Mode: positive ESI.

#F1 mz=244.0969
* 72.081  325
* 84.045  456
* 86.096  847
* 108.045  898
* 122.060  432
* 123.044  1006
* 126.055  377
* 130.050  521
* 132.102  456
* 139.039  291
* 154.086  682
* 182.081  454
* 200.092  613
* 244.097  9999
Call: Composition C14H14NO3+; not identified further. This scan alone may not settle the call. Observed at 0.7 min.

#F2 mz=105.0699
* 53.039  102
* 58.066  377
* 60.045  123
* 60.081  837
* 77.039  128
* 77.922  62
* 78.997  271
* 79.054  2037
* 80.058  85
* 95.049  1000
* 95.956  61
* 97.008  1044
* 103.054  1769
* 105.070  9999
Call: Composition C8H9+; not identified further. Observed at 0.7 min.

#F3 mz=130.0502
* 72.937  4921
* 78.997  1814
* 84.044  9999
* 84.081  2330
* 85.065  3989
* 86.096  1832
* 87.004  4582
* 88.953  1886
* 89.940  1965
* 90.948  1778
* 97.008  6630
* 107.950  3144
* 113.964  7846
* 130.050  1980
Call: C5H8NO3+; most likely C5H7NO3 as [M+H]+. No structure assigned. Much of the strong signal is not assigned to this ion. Observed at 0.7 min.

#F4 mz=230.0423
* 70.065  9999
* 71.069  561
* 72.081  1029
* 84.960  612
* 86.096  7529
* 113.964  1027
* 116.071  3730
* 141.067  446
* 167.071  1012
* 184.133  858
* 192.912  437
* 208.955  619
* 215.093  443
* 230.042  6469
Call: Composition C10H9NNaO4+; not identified further. Another ion of the same compound would help confirm this. Observed at 0.8 min.

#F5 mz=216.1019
* 70.065  470 "C4H8N+"
* 72.081  334
* 93.070  484 "C7H9+"
* 96.044  2480 "C5H6NO+"
* 121.065  9999 "C8H9O+ (C5H5NO lost)"
* 122.068  561
* 125.024  647
* 130.050  996
* 138.092  945
* 148.061  659
* 152.107  525
* 180.102  371
* 198.113  2121
* 216.102  1842 "precursor"
Call: Ion formula probably C13H14NO2+. Estimated probability 0.62. Observed at 0.8 min.

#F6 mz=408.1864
* 61.908  169
* 65.882  174
* 70.903  167
* 78.963  190
* 85.029  207
* 149.060  201
* 167.070  9999 "C9H11O3+"
* 168.074  1032
* 193.086  750 "C11H13O3+"
* 211.097  1262 "C11H15O4+"
* 211.160  204
* 229.107  1047 "C11H17O5+"
* 271.993  188
* 371.232  221
Call: [M+NH4]+ of C17H26O10; a weak lead is COc1cc(CC(O)CO)cc(OC)c1OC1OC(CO)C(O)C(O)C1O or something close to it. Estimated probability 0.52. Observed at 0.8 min.
Ranked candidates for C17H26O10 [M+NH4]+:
COc1cc(CC(O)CO)cc(OC)c1OC1OC(CO)C(O)C(O)C1O 0.52
Todatriol glucoside, COc1cc(CC(O)COC2OC(CO)C(O)C(O)C2O)cc(O)c1OC 0.10
COc1cc(CC(O)COC2OC(CO)C(O)C(O)C2O)cc(OC)c1O 0.06
none of these 0.32

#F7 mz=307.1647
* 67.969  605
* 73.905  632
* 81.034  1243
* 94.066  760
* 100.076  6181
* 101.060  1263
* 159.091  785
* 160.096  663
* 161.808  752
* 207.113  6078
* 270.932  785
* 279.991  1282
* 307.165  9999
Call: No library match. Ranked ion formulas (unconfirmed): C16H23N2O4+, score 0.57. Top candidate: [M+H]+ of C16H22N2O4. If C16H23N2O4+: peaks explained: 207.113 C11H15N2O2+, 160.096 C7H14NO3+, 159.091 C10H11N2+, 101.060 C5H9O2+, 100.076 C5H10NO+, 94.066 C6H8N+, 81.034 C5H5O+. Observed at 0.8 min.

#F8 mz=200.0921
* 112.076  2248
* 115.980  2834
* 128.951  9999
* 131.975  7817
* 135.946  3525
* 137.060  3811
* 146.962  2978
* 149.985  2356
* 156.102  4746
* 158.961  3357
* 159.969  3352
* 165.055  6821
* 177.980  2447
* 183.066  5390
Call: Ion formula probably C9H14NO4+. Much of the strong signal is not assigned to this ion. Observed at 0.9 min.

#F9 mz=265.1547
* 55.055  439 "C4H7+"
* 75.922  238
* 81.034  270 "C5H5O+"
* 87.044  276 "C4H7O2+"
* 120.081  1316 "C8H10N+"
* 122.071  1490
* 165.102  1682 "C9H13N2O+"
* 182.953  257
* 211.783  301
* 220.082  529
* 220.275  245
* 248.129  285 "C14H18NO3+ (NH3 lost)"
* 249.257  270
* 265.155  9999 "precursor"
Call: C14H21N2O3+; most likely C14H20N2O3 as [M+H]+. No structure assigned. Estimated probability 0.75. Observed at 0.9 min.
Ranked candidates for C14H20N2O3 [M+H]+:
CC(C)(C)OC(=O)NC(Cc1ccccc1)C(N)=O 0.30
none of these 0.70

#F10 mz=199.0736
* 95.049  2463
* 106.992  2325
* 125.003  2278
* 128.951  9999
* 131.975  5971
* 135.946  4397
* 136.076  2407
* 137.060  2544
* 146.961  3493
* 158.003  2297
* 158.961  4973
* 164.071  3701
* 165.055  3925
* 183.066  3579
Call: Reads as calcium adduct ion (CaC5H16N2O2Na+). Estimated probability 0.73. Observed at 0.9 min.

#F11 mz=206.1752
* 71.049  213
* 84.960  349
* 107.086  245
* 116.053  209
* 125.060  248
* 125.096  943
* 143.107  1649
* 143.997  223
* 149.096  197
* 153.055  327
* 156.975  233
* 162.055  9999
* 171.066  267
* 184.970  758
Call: C10H24NO3+; most likely C10H20O3 as [M+NH4]+. No structure assigned. Much of the strong signal is not assigned to this ion. Observed at 0.9 min.

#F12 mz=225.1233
* 55.055  1605 "C4H7+"
* 58.066  754 "C3H8N+"
* 90.977  3901
* 93.070  768 "C7H9+"
* 101.060  2090 "C5H9O2+"
* 113.964  771
* 124.076  1422 "C7H10NO+"
* 126.055  3835 "C6H8NO2+ (C5H9NO lost)"
* 153.055  1424 "C8H9O3+ (C3H8N2 lost)"
* 161.107  5034 "C10H13N2+ (CH2O2 + H2O lost)"
* 184.970  1514
* 207.113  9999 "C11H15N2O2+ (H2O lost)"
* 208.116  1715
* 225.123  2812 "precursor"
Call: C11H17N2O3+; most likely C11H16N2O3 as [M+H]+. No structure assigned. Estimated probability 0.90. Observed at 1.0 min.

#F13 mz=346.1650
* 55.055  388
* 83.049  361
* 85.029  473 "C4H5O2+"
* 101.060  589 "C5H9O2+"
* 135.897  398
* 151.075  9999 "C9H11O2+"
* 167.082  2286
* 246.113  687 "C14H16NO3+"
* 284.129  397
* 285.136  1682 "C17H19NO3+•"
* 287.166  430
* 305.349  394
* 319.338  379
* 346.165  7470 "precursor"
Call: Ion formula probably C19H24NO5+. Estimated probability 0.61. Observed at 1.0 min.

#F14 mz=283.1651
* 55.055  541 "C4H7+"
* 83.060  1221 "C4H7N2+"
* 89.060  406
* 101.060  554 "C5H9O2+"
* 133.086  204
* 142.050  212 "C6H8NO3+"
* 164.920  146
* 183.113  1966 "C9H15N2O2+"
* 184.116  123
* 194.058  100
* 239.149  635
* 249.918  106
* 266.139  139 "C14H20NO4+ (NH3 lost)"
* 283.165  9999 "precursor"
Call: Ion formula probably C14H23N2O4+. Another ion of the same compound would help confirm this. Estimated probability 0.84. Observed at 1.0 min.

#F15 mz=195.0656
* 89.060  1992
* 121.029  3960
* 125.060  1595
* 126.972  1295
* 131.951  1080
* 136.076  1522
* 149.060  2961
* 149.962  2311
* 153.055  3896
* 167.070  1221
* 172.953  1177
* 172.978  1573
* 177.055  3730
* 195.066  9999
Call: C10H11O4+; most likely C10H10O4 as [M+H]+. No structure assigned. Observed at 1.0 min.

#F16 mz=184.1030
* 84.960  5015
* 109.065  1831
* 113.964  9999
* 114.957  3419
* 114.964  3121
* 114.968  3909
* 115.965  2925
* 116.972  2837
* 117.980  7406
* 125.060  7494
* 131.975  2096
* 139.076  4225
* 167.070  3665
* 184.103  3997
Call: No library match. No confident formula. Observed at 1.0 min.

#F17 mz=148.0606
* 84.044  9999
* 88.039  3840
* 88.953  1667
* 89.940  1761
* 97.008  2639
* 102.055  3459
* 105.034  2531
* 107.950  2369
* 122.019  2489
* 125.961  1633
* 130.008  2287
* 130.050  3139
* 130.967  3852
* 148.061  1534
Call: C5H9NO4, seen as [M+H]+; assigned to glutamic acid, NC(CCC(=O)O)C(=O)O. Observed at 1.1 min.

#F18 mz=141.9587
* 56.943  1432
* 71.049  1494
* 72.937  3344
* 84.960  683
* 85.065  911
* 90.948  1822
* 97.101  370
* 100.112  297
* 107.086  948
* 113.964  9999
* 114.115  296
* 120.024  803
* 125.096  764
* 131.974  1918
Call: Reads as inorganic or metal-containing ion. Estimated probability 0.80. Observed at 1.1 min.

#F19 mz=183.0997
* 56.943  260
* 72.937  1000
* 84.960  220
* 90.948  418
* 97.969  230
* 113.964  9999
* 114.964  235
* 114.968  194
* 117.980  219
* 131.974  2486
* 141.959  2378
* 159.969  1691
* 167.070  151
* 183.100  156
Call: Reads as inorganic or metal-containing ion. Estimated probability 0.80. Observed at 1.1 min.

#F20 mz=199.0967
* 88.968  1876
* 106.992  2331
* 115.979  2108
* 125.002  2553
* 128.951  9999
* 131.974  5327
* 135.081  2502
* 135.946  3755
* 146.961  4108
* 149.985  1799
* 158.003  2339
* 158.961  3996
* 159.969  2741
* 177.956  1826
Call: Composition C10H15O4+; not identified further. This scan alone may not settle the call. Much of the strong signal is not assigned to this ion. Observed at 1.1 min.

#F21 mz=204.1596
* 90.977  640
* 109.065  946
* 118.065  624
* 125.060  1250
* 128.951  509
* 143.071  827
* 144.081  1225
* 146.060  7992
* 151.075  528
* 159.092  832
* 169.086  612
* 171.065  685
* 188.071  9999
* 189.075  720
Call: Composition C10H22NO3+; not identified further. This scan alone may not settle the call. Much of the strong signal is not assigned to this ion. Observed at 1.2 min.

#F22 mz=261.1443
* 81.034  1130 "C5H5O+"
* 84.044  3152 "C4H6NO+"
* 86.096  9999 "C5H12N+"
* 100.076  991 "C5H10NO+"
* 109.029  898 "C6H5O2+"
* 130.050  2014 "C5H8NO3+"
* 132.102  7411 "C6H14NO2+"
* 164.920  4050
* 164.930  936
* 198.113  1064 "C10H16NO3+ (CH5NO2 lost)"
* 208.097  851 "C11H14NO3+ (2 H2O + NH3 lost)"
* 216.033  1396
* 244.118  1199 "C11H18NO5+ (NH3 lost)"
* 261.144  1359 "precursor"
Call: [M+H]+ of C11H20N2O5; a weak lead is gamma-Glutamylleucine, CC(C)CC(NC(=O)CCC(N)C(=O)O)C(=O)O or something close to it. Estimated probability 0.58. Observed at 1.2 min.
Ranked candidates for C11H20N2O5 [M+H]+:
gamma-Glutamylleucine, CC(C)CC(NC(=O)CCC(N)C(=O)O)C(=O)O 0.58
gamma-Glu-Ile, CCC(C)C(NC(=O)CCC(N)C(=O)O)C(=O)O 0.09
none of these 0.33

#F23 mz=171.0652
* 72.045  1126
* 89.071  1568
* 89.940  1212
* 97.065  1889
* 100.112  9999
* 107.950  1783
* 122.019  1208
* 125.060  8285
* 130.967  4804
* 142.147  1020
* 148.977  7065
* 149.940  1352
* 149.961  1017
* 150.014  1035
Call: C8H11O4+; most likely C8H10O4 as [M+H]+. No structure assigned. Much of the strong signal is not assigned to this ion. Observed at 1.2 min.

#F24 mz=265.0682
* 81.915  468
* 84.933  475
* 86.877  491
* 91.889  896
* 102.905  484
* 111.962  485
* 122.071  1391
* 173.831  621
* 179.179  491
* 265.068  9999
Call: Composition C11H14NaO6+; not identified further. Another ion of the same compound would help confirm this. Observed at 1.3 min.

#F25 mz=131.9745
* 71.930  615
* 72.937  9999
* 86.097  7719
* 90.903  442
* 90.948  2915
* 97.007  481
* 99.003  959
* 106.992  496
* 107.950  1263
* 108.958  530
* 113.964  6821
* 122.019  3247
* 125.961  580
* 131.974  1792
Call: Reads as iron adduct ion (FeC2H6NO2+). Estimated probability 0.97. Observed at 1.6 min.

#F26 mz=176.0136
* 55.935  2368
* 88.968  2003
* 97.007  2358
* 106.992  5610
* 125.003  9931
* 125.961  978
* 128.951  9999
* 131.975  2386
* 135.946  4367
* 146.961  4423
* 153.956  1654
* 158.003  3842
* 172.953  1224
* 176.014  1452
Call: Reads as inorganic or metal-containing ion. This scan alone may not settle the call. Estimated probability 0.78. Observed at 1.8 min.

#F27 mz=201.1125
* 71.049  1056 "C4H7O+"
* 95.086  1866 "C7H11+"
* 99.044  9999 "C5H7O2+"
* 123.081  1955 "C8H11O+ (C2H6O3 lost)"
* 125.060  1355 "C7H9O2+ (C3H8O2 lost)"
* 127.076  2257 "C7H11O2+ (C3H6O2 lost)"
* 131.974  3474
* 132.970  1119
* 137.096  2044 "C9H13O+ (CH2O2 + H2O lost)"
* 141.091  1520 "C8H13O2+ (C2H4O2 lost)"
* 155.107  2881 "C9H15O2+ (CH2O2 lost)"
* 159.969  1110
* 165.091  3391 "C10H13O2+ (2 H2O lost)"
* 183.102  6161 "C10H15O3+ (H2O lost)"
Call: C10H17O4+; most likely C10H16O4 as [M+H]+. No structure assigned. Estimated probability 0.88. Observed at 1.8 min.
Ranked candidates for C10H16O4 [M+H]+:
6,9-dioxo-decanoic acid, CC(=O)CCC(=O)CCCCC(=O)O 0.31
none of these 0.69

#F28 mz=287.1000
* 72.081  1028 "C4H10N+"
* 86.097  1268 "C5H12N+"
* 90.977  2700
* 116.071  788 "C5H10NO2+"
* 123.053  1523 "C4H8N2NaO+"
* 129.103  3105 "C6H13N2O+"
* 132.102  702
* 143.118  1196
* 151.048  847 "C5H8N2NaO2+"
* 152.032  939 "C5H7NNaO3+"
* 157.097  642 "C7H13N2O2+"
* 208.883  935
* 270.074  1843 "C13H13NNaO4+ (NH3 lost)"
* 287.100  9999 "precursor"
Call: [M+Na]+ of C13H16N2O4, probably Phenylacetylglutamine, NC(=O)CCC(NC(=O)Cc1ccccc1)C(=O)O. This scan alone may not settle the call. Estimated probability 0.79. Observed at 2.0 min.
Ranked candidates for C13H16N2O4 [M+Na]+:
Phenylacetylglutamine, NC(=O)CCC(NC(=O)Cc1ccccc1)C(=O)O 0.79
none of these 0.21

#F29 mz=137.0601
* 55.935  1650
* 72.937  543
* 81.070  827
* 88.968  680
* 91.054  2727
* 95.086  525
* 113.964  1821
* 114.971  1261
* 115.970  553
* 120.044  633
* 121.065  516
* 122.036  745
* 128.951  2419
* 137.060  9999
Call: C8H9O2+; most likely C8H8O2 as [M+H]+. No structure assigned. Observed at 2.0 min.

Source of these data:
Organism or sample type: Homo sapiens
Acquired on: Q Exactive
Preparation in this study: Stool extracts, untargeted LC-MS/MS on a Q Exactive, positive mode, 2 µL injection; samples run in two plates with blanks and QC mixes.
Clinical group: schizophrenia
Material: stool
Method: positive mode, Q Exactive
Project: Schizophrenia and aging study
Tags: Metabolomics, Stool, LC/MS
